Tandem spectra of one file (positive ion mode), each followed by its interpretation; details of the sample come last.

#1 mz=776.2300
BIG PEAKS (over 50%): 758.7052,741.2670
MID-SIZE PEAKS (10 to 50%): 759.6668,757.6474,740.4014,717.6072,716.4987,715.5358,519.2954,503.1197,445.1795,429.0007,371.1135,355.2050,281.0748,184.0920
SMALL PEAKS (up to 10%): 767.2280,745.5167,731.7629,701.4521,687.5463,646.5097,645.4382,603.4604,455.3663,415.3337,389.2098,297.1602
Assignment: Reads as siloxane background ion. This scan alone may not settle the call. Estimated probability 0.93. RT = 842 s

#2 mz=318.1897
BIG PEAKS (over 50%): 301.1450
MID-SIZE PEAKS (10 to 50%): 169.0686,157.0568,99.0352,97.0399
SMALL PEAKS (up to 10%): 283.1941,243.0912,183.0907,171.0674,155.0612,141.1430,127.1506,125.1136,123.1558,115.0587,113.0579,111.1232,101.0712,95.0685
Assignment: Ion formula C15H28NO6+; adduct and structure open. This scan alone may not settle the call. Some main peaks are unassigned, so the spectrum may be mixed. RT = 857 s

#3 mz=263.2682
BIG PEAKS (over 50%): 132.1380 [C7H18NO+]
SMALL PEAKS (up to 10%): 245.1527,104.9919
Assignment: Ion formula probably C14H35N2O2+. Estimated probability 0.74. RT = 859 s

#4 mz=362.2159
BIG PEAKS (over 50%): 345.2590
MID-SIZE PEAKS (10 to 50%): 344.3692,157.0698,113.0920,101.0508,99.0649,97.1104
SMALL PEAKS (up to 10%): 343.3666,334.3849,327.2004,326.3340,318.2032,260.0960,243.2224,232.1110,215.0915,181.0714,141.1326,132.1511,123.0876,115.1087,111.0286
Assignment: Ion formula C17H32NO7+; adduct and structure open. This scan alone may not settle the call. RT = 863 s

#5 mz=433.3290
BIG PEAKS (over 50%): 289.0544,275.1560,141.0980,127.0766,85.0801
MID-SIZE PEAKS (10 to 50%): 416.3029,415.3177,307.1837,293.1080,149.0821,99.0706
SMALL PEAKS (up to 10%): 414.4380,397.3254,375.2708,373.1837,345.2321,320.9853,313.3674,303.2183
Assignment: Ion formula probably C27H45O4+. This scan alone may not settle the call. Some main peaks are unassigned, so the spectrum may be mixed. RT = 864 s

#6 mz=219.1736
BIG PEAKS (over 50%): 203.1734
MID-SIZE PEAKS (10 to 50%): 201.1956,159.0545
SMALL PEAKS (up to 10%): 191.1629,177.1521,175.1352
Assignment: Ion formula probably C15H23O+. This scan alone may not settle the call. Some main peaks are unassigned, so the spectrum may be mixed. RT = 868 s

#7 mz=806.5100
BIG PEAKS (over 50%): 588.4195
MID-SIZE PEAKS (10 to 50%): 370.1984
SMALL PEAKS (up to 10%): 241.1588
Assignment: Ion formula probably C46H74NNaO7P+. This ion alone may not settle the call. RT = 870 s

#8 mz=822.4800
BIG PEAKS (over 50%): 604.3380
MID-SIZE PEAKS (10 to 50%): 804.6726,762.6298,386.2442
SMALL PEAKS (up to 10%): 763.5829,761.9587,692.5208,518.2801 [C34H41KNO+],184.0933 [C4H14N3O5+]
Assignment: [M+K]+ of C48H69N3O6; a weak lead is Irganox 3114, CC(C)(C)c1cc(Cn2c(=O)n(Cc3cc(C(C)(C)C)c(O)c(C(C)(C)C)c3)c(=O)n(Cc3cc(C(C)(C)C)c(O)c(C(C)(C)C)c3)c2=O)cc(C(C)(C)C)c1O or something close to it. This ion alone may not settle the call. Estimated probability 0.58. RT = 872 s

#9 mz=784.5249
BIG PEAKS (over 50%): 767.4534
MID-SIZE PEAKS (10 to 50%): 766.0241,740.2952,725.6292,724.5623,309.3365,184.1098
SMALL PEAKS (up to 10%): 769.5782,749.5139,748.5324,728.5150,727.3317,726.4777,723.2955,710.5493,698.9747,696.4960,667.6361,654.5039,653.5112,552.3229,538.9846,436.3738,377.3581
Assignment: Ion formula probably C46H75NO7P+. This scan alone may not settle the call. Some main peaks are unassigned, so the spectrum may be mixed. RT = 874 s

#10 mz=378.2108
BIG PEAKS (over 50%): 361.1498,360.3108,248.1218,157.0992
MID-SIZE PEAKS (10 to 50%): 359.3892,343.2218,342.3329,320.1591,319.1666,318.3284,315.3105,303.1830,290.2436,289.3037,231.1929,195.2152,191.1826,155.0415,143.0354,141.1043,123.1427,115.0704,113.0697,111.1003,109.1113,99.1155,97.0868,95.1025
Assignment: No formula scored well. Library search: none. RT = 875 s

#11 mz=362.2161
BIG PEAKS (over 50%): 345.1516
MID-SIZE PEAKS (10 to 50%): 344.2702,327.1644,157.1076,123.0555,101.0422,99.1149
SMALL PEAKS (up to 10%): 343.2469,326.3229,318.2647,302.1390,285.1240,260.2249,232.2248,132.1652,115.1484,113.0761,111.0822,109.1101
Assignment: Ion formula C17H32NO7+; adduct and structure open. This scan alone may not settle the call. Some main peaks are unassigned, so the spectrum may be mixed. RT = 885 s

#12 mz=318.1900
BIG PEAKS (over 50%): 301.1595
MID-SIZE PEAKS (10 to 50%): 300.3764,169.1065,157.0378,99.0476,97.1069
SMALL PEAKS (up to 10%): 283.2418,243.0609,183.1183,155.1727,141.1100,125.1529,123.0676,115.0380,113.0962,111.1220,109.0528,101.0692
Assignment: Ion formula C15H28NO6+; adduct and structure open. This scan alone may not settle the call. RT = 891 s

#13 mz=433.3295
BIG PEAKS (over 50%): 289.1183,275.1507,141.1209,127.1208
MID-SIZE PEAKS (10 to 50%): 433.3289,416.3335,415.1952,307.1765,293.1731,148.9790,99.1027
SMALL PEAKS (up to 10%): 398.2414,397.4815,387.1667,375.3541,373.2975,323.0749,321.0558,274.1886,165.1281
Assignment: Ion formula probably C27H45O4+. This scan alone may not settle the call. Some main peaks are unassigned, so the spectrum may be mixed. RT = 893 s

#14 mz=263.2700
BIG PEAKS (over 50%): 132.1380 [C7H18NO+]
SMALL PEAKS (up to 10%): 245.1527,104.9919
Assignment: Ion formula probably C14H35N2O2+. Estimated probability 0.74. RT = 894 s

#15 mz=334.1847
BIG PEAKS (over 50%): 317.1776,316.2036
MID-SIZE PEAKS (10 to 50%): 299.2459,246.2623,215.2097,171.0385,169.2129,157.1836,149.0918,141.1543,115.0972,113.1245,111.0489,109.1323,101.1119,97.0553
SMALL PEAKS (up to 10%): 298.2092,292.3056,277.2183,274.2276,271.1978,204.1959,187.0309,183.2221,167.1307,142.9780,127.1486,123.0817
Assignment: By mass alone: 149.0918 C5H13N2O3+, 115.0972 C4H11N4+. No formula scored well. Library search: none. RT = 897 s

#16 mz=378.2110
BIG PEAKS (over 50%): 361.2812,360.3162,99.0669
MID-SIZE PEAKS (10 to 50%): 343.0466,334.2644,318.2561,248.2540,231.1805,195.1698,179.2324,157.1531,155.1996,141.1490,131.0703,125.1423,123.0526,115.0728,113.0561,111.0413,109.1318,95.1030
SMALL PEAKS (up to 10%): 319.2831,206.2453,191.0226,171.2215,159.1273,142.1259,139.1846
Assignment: By mass alone: 131.0703 C6H11O3+. No formula scored well. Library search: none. RT = 901 s

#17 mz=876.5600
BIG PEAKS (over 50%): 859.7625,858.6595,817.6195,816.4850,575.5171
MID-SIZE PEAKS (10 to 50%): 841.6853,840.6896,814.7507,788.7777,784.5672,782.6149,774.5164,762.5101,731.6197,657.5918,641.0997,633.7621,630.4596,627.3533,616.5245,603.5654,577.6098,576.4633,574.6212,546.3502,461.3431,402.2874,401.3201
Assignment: Ion formula probably C45H83NO13P+. This scan alone may not settle the call. RT = 902 s

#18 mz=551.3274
BIG PEAKS (over 50%): 439.2021 [C26H32O4P+]
MID-SIZE PEAKS (10 to 50%): 495.2649 [C30H40O4P+],383.1399 [C22H24O4P+]
Assignment: [M+H]+ of C34H47O4P; best candidate, uncertain: bis(2,4-ditert-butylphenyl) phenyl phosphate, CC(C)(C)c1ccc(OP(=O)(Oc2ccccc2)Oc2ccc(C(C)(C)C)cc2C(C)(C)C)c(C(C)(C)C)c1. Estimated probability 0.55. RT = 915 s.
Ranked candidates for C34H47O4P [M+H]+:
- 55% bis(2,4-ditert-butylphenyl) phenyl phosphate, CC(C)(C)c1ccc(OP(=O)(Oc2ccccc2)Oc2ccc(C(C)(C)C)cc2C(C)(C)C)c(C(C)(C)C)c1
- 45% something else

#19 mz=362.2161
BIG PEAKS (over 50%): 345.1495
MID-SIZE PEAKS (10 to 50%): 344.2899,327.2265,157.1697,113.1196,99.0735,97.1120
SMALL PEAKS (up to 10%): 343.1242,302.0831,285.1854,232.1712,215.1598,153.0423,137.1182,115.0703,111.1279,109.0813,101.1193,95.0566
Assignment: Ion formula C17H32NO7+; adduct and structure open. This scan alone may not settle the call. Some main peaks are unassigned, so the spectrum may be mixed. RT = 922 s

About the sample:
MS platform: LTQ Velos ETD
Method: LC-MS/MS lipidomics, positive mode
Run type: pooled QC
Dataset: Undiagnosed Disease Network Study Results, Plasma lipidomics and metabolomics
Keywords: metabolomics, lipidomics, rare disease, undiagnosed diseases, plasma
